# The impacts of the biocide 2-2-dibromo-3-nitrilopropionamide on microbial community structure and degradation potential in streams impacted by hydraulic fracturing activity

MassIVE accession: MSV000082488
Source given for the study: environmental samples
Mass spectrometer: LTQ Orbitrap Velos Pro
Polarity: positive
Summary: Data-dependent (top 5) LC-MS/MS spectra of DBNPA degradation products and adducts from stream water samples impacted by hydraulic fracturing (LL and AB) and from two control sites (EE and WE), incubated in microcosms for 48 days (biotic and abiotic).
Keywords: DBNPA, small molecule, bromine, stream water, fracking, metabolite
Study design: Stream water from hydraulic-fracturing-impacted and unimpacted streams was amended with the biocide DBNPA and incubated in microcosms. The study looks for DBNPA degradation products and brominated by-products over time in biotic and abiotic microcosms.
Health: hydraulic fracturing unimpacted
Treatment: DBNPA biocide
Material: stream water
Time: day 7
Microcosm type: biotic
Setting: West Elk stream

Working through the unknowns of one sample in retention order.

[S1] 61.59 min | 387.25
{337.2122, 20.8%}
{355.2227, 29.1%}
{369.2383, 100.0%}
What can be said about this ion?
No confident formula. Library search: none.

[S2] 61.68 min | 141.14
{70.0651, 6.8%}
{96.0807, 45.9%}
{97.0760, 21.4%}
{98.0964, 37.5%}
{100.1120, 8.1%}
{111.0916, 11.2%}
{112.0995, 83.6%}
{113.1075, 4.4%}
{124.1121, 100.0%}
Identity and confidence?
By mass alone: 124.1121 C8H14N+, 111.0916 C6H11N2+, 100.1120 C6H14N+, 98.0964 C6H12N+, 97.0760 C5H9N2+, 96.0807 C6H10N+, 70.0651 C4H8N+. No confident formula. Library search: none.

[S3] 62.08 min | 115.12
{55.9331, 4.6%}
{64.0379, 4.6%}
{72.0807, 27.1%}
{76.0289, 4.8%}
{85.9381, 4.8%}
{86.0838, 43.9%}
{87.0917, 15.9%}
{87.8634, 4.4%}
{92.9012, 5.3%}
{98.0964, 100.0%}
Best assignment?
No confident formula. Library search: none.

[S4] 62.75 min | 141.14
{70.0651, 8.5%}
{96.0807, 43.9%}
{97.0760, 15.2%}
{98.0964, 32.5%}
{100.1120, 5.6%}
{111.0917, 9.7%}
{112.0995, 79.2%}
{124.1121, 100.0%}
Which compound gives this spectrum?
By mass alone: 124.1121 C8H14N+, 111.0917 C6H11N2+, 100.1120 C6H14N+, 98.0964 C6H12N+, 97.0760 C5H9N2+, 96.0807 C6H10N+, 70.0651 C4H8N+. No confident formula. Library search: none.

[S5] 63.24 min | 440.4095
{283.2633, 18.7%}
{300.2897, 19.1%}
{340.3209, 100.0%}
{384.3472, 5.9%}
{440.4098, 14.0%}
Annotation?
No confident formula. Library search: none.

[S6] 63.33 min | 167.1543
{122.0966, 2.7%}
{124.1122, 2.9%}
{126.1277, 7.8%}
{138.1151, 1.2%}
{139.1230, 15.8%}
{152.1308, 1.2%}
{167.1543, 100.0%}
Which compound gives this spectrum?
By mass alone: 139.1230 C8H15N2+, 126.1277 C8H16N+, 124.1122 C8H14N+, 122.0966 C8H12N+. No confident formula. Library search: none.

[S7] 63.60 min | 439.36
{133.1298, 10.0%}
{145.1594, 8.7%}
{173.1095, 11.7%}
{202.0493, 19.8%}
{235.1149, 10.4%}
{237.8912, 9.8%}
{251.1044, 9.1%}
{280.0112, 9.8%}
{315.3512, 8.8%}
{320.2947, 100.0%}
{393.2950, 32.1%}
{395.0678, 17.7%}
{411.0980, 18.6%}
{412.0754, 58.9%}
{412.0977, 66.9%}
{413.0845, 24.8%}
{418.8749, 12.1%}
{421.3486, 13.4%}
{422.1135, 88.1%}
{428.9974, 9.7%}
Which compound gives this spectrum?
By mass alone: 145.1594 C9H21O+. No confident formula. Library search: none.

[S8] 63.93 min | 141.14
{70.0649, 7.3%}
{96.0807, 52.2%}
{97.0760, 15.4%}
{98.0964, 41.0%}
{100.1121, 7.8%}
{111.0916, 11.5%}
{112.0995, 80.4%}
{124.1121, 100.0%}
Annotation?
By mass alone: 124.1121 C8H14N+, 111.0916 C6H11N2+, 100.1121 C6H14N+, 98.0964 C6H12N+, 97.0760 C5H9N2+, 96.0807 C6H10N+, 70.0649 C4H8N+. No confident formula. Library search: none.

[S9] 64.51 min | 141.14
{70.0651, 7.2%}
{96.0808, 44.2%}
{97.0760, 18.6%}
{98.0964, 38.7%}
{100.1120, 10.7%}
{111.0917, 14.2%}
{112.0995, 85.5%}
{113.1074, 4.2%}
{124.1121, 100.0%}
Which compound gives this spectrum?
By mass alone: 124.1121 C8H14N+, 111.0917 C6H11N2+, 100.1120 C6H14N+, 98.0964 C6H12N+, 97.0760 C5H9N2+, 96.0808 C6H10N+, 70.0651 C4H8N+. No confident formula. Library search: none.

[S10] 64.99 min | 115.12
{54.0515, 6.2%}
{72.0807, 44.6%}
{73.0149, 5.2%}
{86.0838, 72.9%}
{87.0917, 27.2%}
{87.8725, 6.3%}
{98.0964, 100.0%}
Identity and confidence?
No confident formula. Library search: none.

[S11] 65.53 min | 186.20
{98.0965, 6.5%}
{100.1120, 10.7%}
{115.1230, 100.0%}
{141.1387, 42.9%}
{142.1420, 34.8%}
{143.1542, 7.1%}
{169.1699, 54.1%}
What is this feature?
No confident formula. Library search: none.

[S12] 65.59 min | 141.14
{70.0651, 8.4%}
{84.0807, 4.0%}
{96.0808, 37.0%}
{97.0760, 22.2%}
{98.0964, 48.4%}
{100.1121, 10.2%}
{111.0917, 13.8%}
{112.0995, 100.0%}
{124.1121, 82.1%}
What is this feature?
By mass alone: 124.1121 C8H14N+, 111.0917 C6H11N2+, 100.1121 C6H14N+, 98.0964 C6H12N+, 97.0760 C5H9N2+, 96.0808 C6H10N+, 70.0651 C4H8N+. No confident formula. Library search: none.

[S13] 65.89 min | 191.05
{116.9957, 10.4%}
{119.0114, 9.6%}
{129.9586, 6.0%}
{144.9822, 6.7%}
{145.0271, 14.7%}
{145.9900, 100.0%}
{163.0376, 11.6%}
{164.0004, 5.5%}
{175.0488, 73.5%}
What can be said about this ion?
Reads as calcium adduct ion (CaC5H14N3Cl+). (p = 0.61)

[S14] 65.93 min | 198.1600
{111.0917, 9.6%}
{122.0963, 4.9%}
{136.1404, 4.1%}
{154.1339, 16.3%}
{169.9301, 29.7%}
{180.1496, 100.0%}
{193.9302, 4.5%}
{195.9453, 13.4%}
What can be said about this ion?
By mass alone: 111.0917 C6H11N2+. No confident formula. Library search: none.

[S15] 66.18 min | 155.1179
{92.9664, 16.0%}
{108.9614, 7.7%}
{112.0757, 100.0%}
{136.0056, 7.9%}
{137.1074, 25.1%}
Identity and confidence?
By mass alone: 137.1074 C8H13N2+. No confident formula. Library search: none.

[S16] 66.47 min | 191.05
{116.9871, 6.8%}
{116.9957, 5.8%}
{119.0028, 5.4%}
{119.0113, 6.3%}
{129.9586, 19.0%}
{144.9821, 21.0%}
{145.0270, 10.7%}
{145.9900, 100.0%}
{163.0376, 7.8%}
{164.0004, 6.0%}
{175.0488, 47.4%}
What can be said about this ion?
Reads as calcium adduct ion (CaC5H14N3Cl+). (p = 0.61)

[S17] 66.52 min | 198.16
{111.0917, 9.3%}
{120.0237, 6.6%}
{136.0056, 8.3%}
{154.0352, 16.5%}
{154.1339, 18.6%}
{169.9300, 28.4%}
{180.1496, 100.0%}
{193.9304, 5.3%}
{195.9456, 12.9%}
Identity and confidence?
By mass alone: 111.0917 C6H11N2+. No confident formula. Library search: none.

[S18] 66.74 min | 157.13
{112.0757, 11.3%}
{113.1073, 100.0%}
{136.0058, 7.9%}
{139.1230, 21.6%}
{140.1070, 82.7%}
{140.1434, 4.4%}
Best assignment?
No confident formula. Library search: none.

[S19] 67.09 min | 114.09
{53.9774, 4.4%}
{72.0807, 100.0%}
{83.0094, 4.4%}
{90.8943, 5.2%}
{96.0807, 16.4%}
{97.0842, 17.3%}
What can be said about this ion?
By mass alone: 96.0807 C6H10N+, 72.0807 C4H10N+. No confident formula. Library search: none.
